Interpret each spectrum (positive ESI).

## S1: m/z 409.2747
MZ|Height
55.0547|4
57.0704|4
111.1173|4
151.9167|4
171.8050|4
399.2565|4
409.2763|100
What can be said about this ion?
Ion formula probably C27H37O3+. May be an in-source fragment. Observed at 371 s.

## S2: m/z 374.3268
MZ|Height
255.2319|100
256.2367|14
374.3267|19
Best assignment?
[M]+ of C21H44NO4; a weak lead is bis(2-hydroxyethyl)-methyl-(2-tetradecanoyloxyethyl)azanium, CCCCCCCCCCCCCC(=O)OCC[N+](C)(CCO)CCO or something close to it. Observed at 366 s.
Possible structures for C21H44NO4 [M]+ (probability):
  bis(2-hydroxyethyl)-methyl-(2-tetradecanoyloxyethyl)azanium, CCCCCCCCCCCCCC(=O)OCC[N+](C)(CCO)CCO 0.60
  something else 0.40
Assigned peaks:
  255.2319: C16H31O2+
  374.3267: C21H44NO4+ (precursor)

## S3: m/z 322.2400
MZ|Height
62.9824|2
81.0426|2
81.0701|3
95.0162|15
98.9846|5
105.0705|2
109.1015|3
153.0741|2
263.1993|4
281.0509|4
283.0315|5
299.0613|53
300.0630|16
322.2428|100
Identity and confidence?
Likely siloxane background ion. Observed at 372 s.

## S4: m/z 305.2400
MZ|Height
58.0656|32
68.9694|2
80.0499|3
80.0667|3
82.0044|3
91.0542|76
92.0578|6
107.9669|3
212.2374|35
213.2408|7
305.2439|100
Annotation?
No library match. Formula: undetermined. Low-mass fragments fit 91.0542 C7H7+, 58.0656 C3H8N+. Commonly read as 91.0542 (benzyl or tropylium), though other structures fit. Observed at 382 s.

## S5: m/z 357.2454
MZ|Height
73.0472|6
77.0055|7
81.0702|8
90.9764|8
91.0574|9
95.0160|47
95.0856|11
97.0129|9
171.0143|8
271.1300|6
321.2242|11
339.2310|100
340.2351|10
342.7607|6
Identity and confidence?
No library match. Formula: undetermined. Losses from the precursor: 2 H2O to 321.2242. Low-mass fragments fit 95.0856 C7H11+, 81.0702 C6H9+. Observed at 365 s.

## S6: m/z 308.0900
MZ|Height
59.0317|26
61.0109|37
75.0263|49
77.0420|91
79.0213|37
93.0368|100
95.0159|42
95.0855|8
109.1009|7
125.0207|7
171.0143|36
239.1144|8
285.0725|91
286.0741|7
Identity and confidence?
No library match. Formula: undetermined. Low-mass fragments fit 109.1009 C8H13+, 95.0855 C7H11+. Observed at 373 s.

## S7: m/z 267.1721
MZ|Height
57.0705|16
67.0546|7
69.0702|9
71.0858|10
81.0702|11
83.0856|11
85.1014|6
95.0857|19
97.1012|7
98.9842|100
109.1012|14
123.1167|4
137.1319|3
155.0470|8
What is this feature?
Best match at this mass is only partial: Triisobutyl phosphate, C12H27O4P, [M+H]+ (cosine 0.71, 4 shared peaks). Tentative formulas, best first: C12H28O4P+ (score 0.65, explains 93%); C14H28KO2+ (score 0.09, explains 93%). The first would be C12H27O4P as [M+H]+. Under C12H28O4P+: fragment formulas: 155.0470 C4H12O4P+, 109.1012 C8H13+, 98.9842 H4O4P+, 97.1012 C7H13+, 95.0857 C7H11+, 85.1014 C6H13+, 83.0856 C6H11+, 81.0702 C6H9+, 71.0858 C5H11+, 69.0702 C5H9+, 67.0546 C5H7+, 57.0705 C4H9+. Observed at 377 s.

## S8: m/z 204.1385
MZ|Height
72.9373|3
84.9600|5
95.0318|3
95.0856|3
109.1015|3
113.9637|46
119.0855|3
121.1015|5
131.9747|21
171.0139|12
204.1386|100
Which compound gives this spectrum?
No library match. Formula: undetermined. Low-mass fragments fit 121.1015 C9H13+, 119.0855 C9H11+, 109.1015 C8H13+, 95.0856 C7H11+. Observed at 378 s.

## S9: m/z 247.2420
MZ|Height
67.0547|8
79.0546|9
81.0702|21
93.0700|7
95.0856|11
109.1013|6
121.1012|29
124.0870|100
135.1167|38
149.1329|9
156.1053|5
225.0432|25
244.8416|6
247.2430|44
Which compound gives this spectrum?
Composition C18H31+; not identified further. Observed at 366 s.

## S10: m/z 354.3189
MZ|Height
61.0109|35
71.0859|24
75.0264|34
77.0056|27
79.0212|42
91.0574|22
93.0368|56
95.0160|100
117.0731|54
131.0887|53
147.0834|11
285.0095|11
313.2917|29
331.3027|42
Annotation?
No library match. Formula: undetermined. Low-mass fragments fit 71.0859 C5H11+. Observed at 372 s.

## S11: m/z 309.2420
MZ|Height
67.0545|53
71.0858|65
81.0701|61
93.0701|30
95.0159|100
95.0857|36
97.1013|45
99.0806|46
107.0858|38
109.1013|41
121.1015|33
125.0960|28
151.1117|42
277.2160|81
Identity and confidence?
Composition C19H33O3+; not identified further. Class: Fatty Acyls. Observed at 379 s.
Assigned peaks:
  67.0545: C5H7+
  71.0858: C5H11+
  81.0701: C6H9+
  93.0701: C7H9+
  95.0857: C7H11+
  97.1013: C7H13+
  99.0806: C6H11O+
  107.0858: C8H11+
  109.1013: C8H13+
  121.1015: C9H13+
  125.0960: C8H13O+
  151.1117: C10H15O+
  277.2160: C18H29O2+ loss of CH4O

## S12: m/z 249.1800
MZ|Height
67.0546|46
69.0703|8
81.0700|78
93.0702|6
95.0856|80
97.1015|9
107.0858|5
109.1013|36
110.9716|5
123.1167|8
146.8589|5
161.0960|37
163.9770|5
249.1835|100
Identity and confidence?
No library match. Tentative formulas, best first: C11H25N2O4+ (score 0.19, explains 77%). Low-mass fragments fit 97.1015 C7H13+, 69.0703 C5H9+. Observed at 376 s.

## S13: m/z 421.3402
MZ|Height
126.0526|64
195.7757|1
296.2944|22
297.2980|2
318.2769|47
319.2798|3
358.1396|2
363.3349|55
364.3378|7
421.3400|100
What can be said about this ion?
Likely pendecamaine, CCCCCCCCCCCCCCCC(=O)NCCC[N+](C)(C)CC(=O)[O-] or a close isomer (C23H46N2O3, [M+Na]+). Observed at 377 s.
Possible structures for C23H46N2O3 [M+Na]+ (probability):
  pendecamaine, CCCCCCCCCCCCCCCC(=O)NCCC[N+](C)(C)CC(=O)[O-] 0.78
  something else 0.22
Assigned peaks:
  126.0526: C4H9NNaO2+
  296.2944: C19H38NO+
  318.2769: C19H37NNaO+
  363.3349: C21H44N2NaO+ loss of C2H2O2
  421.3400: C23H46N2NaO3+ (precursor)

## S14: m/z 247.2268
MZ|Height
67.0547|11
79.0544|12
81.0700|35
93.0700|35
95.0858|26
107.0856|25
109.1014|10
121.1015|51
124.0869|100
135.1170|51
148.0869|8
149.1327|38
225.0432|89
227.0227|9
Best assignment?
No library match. Formula: undetermined. Observed at 384 s.

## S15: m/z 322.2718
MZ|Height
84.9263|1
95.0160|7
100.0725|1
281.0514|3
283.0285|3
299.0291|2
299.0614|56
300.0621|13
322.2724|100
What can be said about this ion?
Likely siloxane background ion. Observed at 380 s.

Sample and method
Organism: Rattus
Acquired on: Q Exactive
Study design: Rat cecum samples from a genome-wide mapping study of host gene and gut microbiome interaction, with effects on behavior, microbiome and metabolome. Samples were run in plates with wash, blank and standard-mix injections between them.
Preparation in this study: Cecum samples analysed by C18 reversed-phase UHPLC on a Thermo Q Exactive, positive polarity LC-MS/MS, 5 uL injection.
Run type: standard
Method: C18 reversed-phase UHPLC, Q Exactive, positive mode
Material: standard mix
Data set: SEED - Rat Cecum
Repository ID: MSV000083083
